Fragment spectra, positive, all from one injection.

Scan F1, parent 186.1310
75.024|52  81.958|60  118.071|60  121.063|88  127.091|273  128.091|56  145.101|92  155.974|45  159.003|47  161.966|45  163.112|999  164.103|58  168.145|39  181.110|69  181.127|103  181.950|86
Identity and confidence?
Unassigned. Retention time: 4.1 min.

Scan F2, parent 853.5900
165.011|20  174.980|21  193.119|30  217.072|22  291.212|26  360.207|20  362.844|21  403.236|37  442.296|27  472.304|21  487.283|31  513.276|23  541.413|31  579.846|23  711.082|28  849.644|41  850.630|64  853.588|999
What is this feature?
Tentative composition C42H86NaO15+. Another ion of the same compound would help confirm this. Retention time: 6.1 min.

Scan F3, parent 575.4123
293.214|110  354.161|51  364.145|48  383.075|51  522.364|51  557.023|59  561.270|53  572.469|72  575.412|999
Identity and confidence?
Tentative composition C29H60NaO9+. Another ion of the same compound would help confirm this. Retention time: 6.7 min.

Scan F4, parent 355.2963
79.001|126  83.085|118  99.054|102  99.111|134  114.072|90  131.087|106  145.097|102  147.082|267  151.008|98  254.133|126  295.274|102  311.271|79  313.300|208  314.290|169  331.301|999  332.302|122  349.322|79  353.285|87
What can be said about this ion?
Precursor loses C2H4O2 to 295.274. By mass alone: 145.097 C6H13N2O2+, 99.054 C4H7N2O+, 83.085 C6H11+. Retention time: 6.9 min.

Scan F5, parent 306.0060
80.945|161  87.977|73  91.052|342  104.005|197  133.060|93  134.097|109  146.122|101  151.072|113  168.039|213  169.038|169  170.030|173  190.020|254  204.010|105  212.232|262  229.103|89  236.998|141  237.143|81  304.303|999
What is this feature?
Unassigned. Retention time: 10.3 min.

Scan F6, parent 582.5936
89.059|86  216.920|83  218.921|86  225.068|80  281.301|408  282.278|999[C18H36NO+]  283.293|176  299.301|349  301.154|80  309.981|111  311.318|159  317.082|80  377.721|83  455.053|90  497.256|131  505.011|100  537.535|788[C34H69N2O2+ (C2H7N lost)]  538.534|252
Which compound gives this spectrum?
[M+NH4]+ of C36H72N2O2; a weak lead is N-[2-(hexadecanoylamino)ethyl]octadecanamide, CCCCCCCCCCCCCCCCCC(=O)NCCNC(=O)CCCCCCCCCCCCCCC or something close to it. A better scan would help confirm this. Retention time: 10.5 min.
Structure candidates for C36H72N2O2 [M+NH4]+, most likely first: N-[2-(hexadecanoylamino)ethyl]octadecanamide, CCCCCCCCCCCCCCCCCC(=O)NCCNC(=O)CCCCCCCCCCCCCCC: 66%; something else: 34%

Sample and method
Instrument: maXis
Study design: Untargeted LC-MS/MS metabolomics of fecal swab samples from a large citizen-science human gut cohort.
Run type: blank
Data set: AmericanGut3K dataset
